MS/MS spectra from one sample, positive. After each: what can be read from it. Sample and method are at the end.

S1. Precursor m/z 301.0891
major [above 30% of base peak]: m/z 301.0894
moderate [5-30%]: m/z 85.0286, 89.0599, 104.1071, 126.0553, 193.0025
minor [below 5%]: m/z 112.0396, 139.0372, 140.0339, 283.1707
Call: Composition C11H18NaO8+; not identified further. A better scan would help confirm this. RT = 24 s

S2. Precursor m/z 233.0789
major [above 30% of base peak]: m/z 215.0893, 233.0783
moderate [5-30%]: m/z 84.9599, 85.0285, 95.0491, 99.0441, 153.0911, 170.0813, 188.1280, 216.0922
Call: Fragments with one fitting formula: 85.0285 C4H5O2+. No formula scored well. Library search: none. RT = 28 s

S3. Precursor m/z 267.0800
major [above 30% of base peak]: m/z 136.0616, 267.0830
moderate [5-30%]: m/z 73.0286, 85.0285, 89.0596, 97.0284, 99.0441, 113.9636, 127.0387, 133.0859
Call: Fragments with one fitting formula: 89.0596 C4H9O2+, 85.0285 C4H5O2+, 73.0286 C3H5O2+. Possible markers: 89.0596 (polyethylene glycol unit). No formula scored well. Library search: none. RT = 28 s

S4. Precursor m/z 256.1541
major [above 30% of base peak]: m/z 85.0286 [C4H5O2+], 126.0550 [C6H8NO2+]
moderate [5-30%]: m/z 89.0597 [C4H9O2+], 104.1071 [C5H14NO+], 113.9637, 149.0595, 165.0545, 178.0862 [C10H12NO2+], 238.1069, 256.1545 [C13H22NO4+ precursor]
Call: Ion formula probably C13H22NO4+. (p = 0.59). RT = 26 s

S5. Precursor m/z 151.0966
major [above 30% of base peak]: m/z 89.0598 [C4H9O2+]
moderate [5-30%]: m/z 90.0630, 106.0368
minor [below 5%]: m/z 105.0335, 107.0703, 122.0192, 128.0190, 133.0859, 151.0960 [C6H15O4+ precursor]
Call: Ion C6H15O4+, likely [M+H]+ of C6H14O4; structure open. A better scan would help confirm this. (p = 0.84). RT = 27 s.
Chance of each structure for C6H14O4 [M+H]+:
Triethylene glycol, OCCOCCOCCO, p=0.42
1-[2-(2-hydroxyethoxy)ethoxy]ethanol, CC(O)OCCOCCO, p=0.03
not listed, p=0.55

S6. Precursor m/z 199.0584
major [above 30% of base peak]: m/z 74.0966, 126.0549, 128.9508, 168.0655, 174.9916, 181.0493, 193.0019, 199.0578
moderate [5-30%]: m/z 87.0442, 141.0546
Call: Fragments with one fitting formula: 87.0442 C4H7O2+. No formula scored well. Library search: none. RT = 25 s

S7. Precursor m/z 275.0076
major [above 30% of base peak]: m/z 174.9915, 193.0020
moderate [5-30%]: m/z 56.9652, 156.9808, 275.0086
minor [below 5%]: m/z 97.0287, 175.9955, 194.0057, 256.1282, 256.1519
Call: Likely metal adduct ion. (p = 0.89). RT = 24 s

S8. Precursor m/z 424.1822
major [above 30% of base peak]: m/z 167.0704 [C9H11O3+], 177.0547 [C10H9O3+], 209.0810 [C11H13O4+], 227.0916 [C11H15O5+]
moderate [5-30%]: m/z 85.0286 [C4H5O2+], 149.0599 [C9H9O2+], 159.0443 [C10H7O2+], 168.0737, 178.0583, 228.0951
Call: [M+NH4]+ of C17H26O11; a weak lead is COc1cc(C(O)C(CO)OC2OC(CO)C(O)C(O)C2O)cc(OC)c1O or something close to it. (p = 0.51). RT = 23 s.
Chance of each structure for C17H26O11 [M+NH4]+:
COc1cc(C(O)C(O)CO)cc(OC)c1OC1OC(CO)C(O)C(O)C1O, p=0.15
COc1cc(C(O)C(CO)OC2OC(CO)C(O)C(O)C2O)cc(OC)c1O, p=0.13
COc1cc(C(OC2OC(CO)C(O)C(O)C2O)C(O)CO)cc(OC)c1O, p=0.12
COc1cc(C(O)C(O)COC2OC(CO)C(O)C(O)C2O)cc(OC)c1O, p=0.03
not listed, p=0.57

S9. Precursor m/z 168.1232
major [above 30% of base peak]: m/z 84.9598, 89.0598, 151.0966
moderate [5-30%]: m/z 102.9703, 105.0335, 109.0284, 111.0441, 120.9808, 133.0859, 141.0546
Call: Composition C6H18NO4+; not identified further. Some main peaks are unassigned, so the spectrum may be mixed. RT = 28 s

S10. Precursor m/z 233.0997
major [above 30% of base peak]: m/z 215.0892 [C8H16NaO5+], 233.0994 [C8H18NaO6+ precursor]
moderate [5-30%]: m/z 216.0925
minor [below 5%]: m/z 99.0441, 171.9817, 173.0125
Call: Ion formula probably C8H18NaO6+. (p = 0.56). RT = 30 s

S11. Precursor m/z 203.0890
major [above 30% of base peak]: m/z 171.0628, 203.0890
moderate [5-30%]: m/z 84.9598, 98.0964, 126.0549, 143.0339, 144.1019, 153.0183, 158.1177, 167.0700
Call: Composition C7H16NaO5+; not identified further. A better scan would help confirm this. RT = 32 s

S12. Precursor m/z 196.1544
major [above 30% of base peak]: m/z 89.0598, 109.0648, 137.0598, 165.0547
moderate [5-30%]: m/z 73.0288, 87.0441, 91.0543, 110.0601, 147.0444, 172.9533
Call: Composition C8H22NO4+; not identified further. A better scan would help confirm this. Some main peaks are unassigned, so the spectrum may be mixed. RT = 27 s

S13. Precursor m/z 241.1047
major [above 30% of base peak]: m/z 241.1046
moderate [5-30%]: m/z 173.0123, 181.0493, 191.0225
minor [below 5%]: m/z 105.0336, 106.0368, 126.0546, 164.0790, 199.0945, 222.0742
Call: Composition C10H18NaO5+; not identified further. This ion alone may not settle the call. RT = 30 s

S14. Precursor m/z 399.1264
major [above 30% of base peak]: m/z 399.1262 [C16H24NaO10+ precursor]
moderate [5-30%]: m/z 237.0732 [C10H14NaO5+]
minor [below 5%]: m/z 71.0858 [C5H11+], 85.0285 [C4H5O2+], 89.0597 [C4H9O2+], 129.0544 [C6H9O3+], 185.0427 [C6H10NaO5+], 203.0524 [C6H12NaO6+], 205.0472 [C9H10NaO4+], 236.0654 [C10H13NaO5+•]
Call: Ion C16H24NaO10+, likely [M+Na]+ of C16H24O10; structure open. (p = 0.80). RT = 26 s

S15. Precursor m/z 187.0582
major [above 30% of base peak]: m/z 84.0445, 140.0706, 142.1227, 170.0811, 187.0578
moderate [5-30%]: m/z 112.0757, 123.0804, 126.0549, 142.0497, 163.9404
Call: Ion formula probably C6H12NaO5+. The call may need more than this one scan. Some main peaks are unassigned, so the spectrum may be mixed. RT = 26 s

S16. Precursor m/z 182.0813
major [above 30% of base peak]: m/z 87.0442 [C4H7O2+], 96.0444 [C5H6NO+], 123.0440 [C7H7O2+], 136.0757 [C8H10NO+], 165.0546 [C9H9O3+], 182.0812 [C9H12NO3+ precursor]
moderate [5-30%]: m/z 113.9637, 119.0492 [C8H7O+], 122.0601 [C7H8NO+], 147.0441 [C9H7O2+]
Call: [M+H]+ of C9H11NO3; best candidate, uncertain: Tyrosine, NC(Cc1ccc(O)cc1)C(=O)O. (p = 0.68). RT = 22 s.
Chance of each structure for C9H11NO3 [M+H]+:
Tyrosine, NC(Cc1ccc(O)cc1)C(=O)O, p=0.68
not listed, p=0.32

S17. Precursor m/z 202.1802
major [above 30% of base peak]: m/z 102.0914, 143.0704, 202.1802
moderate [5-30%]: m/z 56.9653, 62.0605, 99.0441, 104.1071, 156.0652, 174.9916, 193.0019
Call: Ion C11H24NO2+, likely [M+H]+ of C11H23NO2; structure open. RT = 23 s

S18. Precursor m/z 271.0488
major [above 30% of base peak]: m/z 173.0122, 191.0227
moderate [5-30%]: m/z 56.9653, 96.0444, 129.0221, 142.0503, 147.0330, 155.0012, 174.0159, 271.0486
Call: Likely metal adduct ion. (p = 0.67). RT = 32 s

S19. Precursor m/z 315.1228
major [above 30% of base peak]: m/z 149.0598 [C9H9O2+ from *CCOC(=O)c1ccccc1]
moderate [5-30%]: m/z 89.0598, 105.0336 [C7H5O+ benzoyl], 136.0618, 150.0632
minor [below 5%]: m/z 97.0285, 135.0652, 174.9913, 182.0929, 193.0022
Call: [M+H]+ of C18H18O5, probably Diethylene glycol dibenzoate, O=C(OCCOCCOC(=O)c1ccccc1)c1ccccc1. (p = 0.83). RT = 23 s.
Chance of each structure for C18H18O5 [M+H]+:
Diethylene glycol dibenzoate, O=C(OCCOCCOC(=O)c1ccccc1)c1ccccc1, p=0.83
not listed, p=0.17

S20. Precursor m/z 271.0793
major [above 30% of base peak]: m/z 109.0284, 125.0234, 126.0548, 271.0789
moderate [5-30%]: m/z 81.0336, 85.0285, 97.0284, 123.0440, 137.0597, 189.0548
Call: Fragments with one fitting formula: 85.0285 C4H5O2+. No formula scored well. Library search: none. RT = 26 s

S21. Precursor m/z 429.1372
major [above 30% of base peak]: m/z 429.1371 [C17H26NaO11+ precursor]
moderate [5-30%]: m/z 205.0473 [C9H10NaO4+], 267.0837 [C11H16NaO6+]
minor [below 5%]: m/z 85.0286 [C4H5O2+], 97.0286 [C5H5O2+], 115.0391 [C5H7O3+], 185.0421 [C6H10NaO5+], 206.0506, 266.0773 [C11H15NaO6+•], 268.0854
Call: [M+Na]+ of C17H26O11; a weak lead is COc1cc(C(O)C(O)CO)cc(OC)c1OC1OC(CO)C(O)C(O)C1O or something close to it. Likely class: Organooxygen compounds. (p = 0.69). RT = 22 s.
Chance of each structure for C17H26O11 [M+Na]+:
COc1cc(C(O)C(O)CO)cc(OC)c1OC1OC(CO)C(O)C(O)C1O, p=0.69
not listed, p=0.31

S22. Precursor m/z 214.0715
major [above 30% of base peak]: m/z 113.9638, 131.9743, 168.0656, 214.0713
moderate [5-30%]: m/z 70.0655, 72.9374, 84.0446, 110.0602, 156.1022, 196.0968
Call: Ion formula probably C9H12NO5+. A better scan would help confirm this. RT = 23 s

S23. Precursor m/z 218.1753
major [above 30% of base peak]: m/z 218.1754 [C11H24NO3+ precursor]
moderate [5-30%]: m/z 104.1070 [C5H14NO+], 118.0863 [C5H12NO2+], 159.0654
minor [below 5%]: m/z 87.0442 [C4H7O2+], 97.0649 [C6H9O+], 161.0488, 172.9535, 173.0486, 191.0592
Call: Ion formula probably C11H24NO3+. (p = 0.77). RT = 24 s

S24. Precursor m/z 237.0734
major [above 30% of base peak]: m/z 87.0442 [C4H7O2+], 213.9223, 237.0721 [C10H14NaO5+ precursor]
moderate [5-30%]: m/z 85.0285 [C4H5O2+], 105.0335 [C7H5O+], 163.0756 [C10H11O2+], 183.0651 [C9H11O4+], 183.1021, 201.0764 [C9H13O5+], 220.0968
Call: Ion formula probably C10H14NaO5+. (p = 0.54). RT = 28 s

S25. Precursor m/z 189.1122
major [above 30% of base peak]: m/z 95.0492 [C6H7O+], 109.0648 [C7H9O+], 142.1227, 153.0911 [C9H13O2+], 171.0630
moderate [5-30%]: m/z 84.9599, 93.0699 [C7H9+], 111.0805 [C7H11O+], 113.0598 [C6H9O2+], 124.0757
Call: Ion C9H17O4+, likely [M+H]+ of C9H16O4; structure open. (p = 0.80). RT = 29 s

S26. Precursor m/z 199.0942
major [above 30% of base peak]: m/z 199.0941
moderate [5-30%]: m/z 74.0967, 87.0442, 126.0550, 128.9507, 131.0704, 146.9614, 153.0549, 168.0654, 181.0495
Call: Ion formula probably C8H16NaO4+. A better scan would help confirm this. RT = 30 s

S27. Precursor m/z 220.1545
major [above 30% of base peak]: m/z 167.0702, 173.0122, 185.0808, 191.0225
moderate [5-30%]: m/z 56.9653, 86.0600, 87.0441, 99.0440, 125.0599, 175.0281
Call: Composition C10H22NO4+; not identified further. A better scan would help confirm this. Some main peaks are unassigned, so the spectrum may be mixed. RT = 31 s

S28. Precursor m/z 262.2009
major [above 30% of base peak]: m/z 97.0649 [C6H9O+], 141.0910 [C8H13O2+], 262.2010 [C13H28NO4+ precursor]
moderate [5-30%]: m/z 95.0858 [C7H11+], 99.0441 [C5H7O2+], 123.0806 [C8H11O+], 173.0124, 185.1172 [C10H17O3+], 230.0822, 244.0937
Call: Ion C13H28NO4+, likely [M]+ of C13H28NO4; structure open. (p = 0.71). RT = 30 s

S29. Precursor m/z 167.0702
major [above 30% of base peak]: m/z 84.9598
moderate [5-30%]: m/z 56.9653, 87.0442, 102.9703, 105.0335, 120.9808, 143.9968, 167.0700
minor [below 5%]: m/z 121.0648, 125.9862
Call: Ion C9H11O3+, likely [M+H]+ of C9H10O3; structure open. Some main peaks are unassigned, so the spectrum may be mixed. RT = 31 s

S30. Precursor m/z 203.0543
major [above 30% of base peak]: m/z 115.0391 [C5H7O3+], 143.0340 [C6H7O4+], 153.0182 [C7H5O4+], 158.1177, 203.0533 [C8H11O6+ precursor]
moderate [5-30%]: m/z 87.0442 [C4H7O2+], 126.0551, 138.0549, 142.0500, 184.0602
Call: Composition C8H11O6+; not identified further. A better scan would help confirm this. (p = 0.92). RT = 27 s.
Chance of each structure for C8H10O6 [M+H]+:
CC(=O)OC1C2OCC(O)C1OC2=O, p=0.11
2-(3,4-dihydroxy-5-oxo-2H-furan-2-yl)ethyl acetate, CC(=O)OCCC1OC(=O)C(O)=C1O, p=0.03
not listed, p=0.86

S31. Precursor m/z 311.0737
major [above 30% of base peak]: m/z 311.0730 [C12H16NaO8+ precursor]
moderate [5-30%]: m/z 73.0287 [C3H5O2+], 85.0285 [C4H5O2+], 89.0597 [C4H9O2+], 97.0283 [C5H5O2+], 97.0647 [C6H9O+], 115.0389 [C5H7O3+], 115.0752 [C6H11O2+], 127.0390 [C6H7O3+], 175.0605 [C7H11O5+]
Call: Ion formula probably C12H16NaO8+. This ion alone may not settle the call. (p = 0.74). RT = 25 s

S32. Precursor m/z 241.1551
major [above 30% of base peak]: m/z 241.1548 [C12H21N2O3+ precursor]
moderate [5-30%]: m/z 164.0698 [C9H10NO2+], 196.0969 [C10H14NO3+]
minor [below 5%]: m/z 58.0656 [C3H8N+], 84.0810 [C5H10N+], 85.0286 [C4H5O2+], 97.0284 [C5H5O2+], 112.0394 [C5H6NO2+], 126.0551 [C6H8NO2+], 224.0912
Call: Ion formula probably C12H21N2O3+. (p = 0.78). RT = 23 s

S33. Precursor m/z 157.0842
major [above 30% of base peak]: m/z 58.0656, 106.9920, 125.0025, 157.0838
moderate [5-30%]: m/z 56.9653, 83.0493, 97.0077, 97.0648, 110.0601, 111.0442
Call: Ion formula probably C6H14NaO3+. A better scan would help confirm this. Some main peaks are unassigned, so the spectrum may be mixed. RT = 25 s

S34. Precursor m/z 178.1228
major [above 30% of base peak]: m/z 119.0492 [C8H7O+], 178.1227 [C11H16NO+ precursor]
moderate [5-30%]: m/z 58.0656 [C3H8N+], 73.0287, 91.0543 [C7H7+], 97.0648 [C6H9O+], 105.0335 [C7H5O+], 128.9508, 143.0703, 147.0440
Call: [M]+ of C11H16NO; a weak lead is trimethyl(phenacyl)azanium, C[N+](C)(C)CC(=O)c1ccccc1 or something close to it. (p = 0.51). RT = 28 s.
Chance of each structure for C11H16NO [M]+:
trimethyl(phenacyl)azanium, C[N+](C)(C)CC(=O)c1ccccc1, p=0.50
not listed, p=0.50

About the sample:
Sample origin: Homo sapiens
MS platform: Q Exactive
Study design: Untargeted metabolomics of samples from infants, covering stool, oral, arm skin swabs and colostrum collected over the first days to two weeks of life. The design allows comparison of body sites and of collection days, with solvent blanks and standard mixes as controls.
Time: day 2
Extract: ethanol-water (9:1)
Method: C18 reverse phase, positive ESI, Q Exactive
Material: arm skin swab
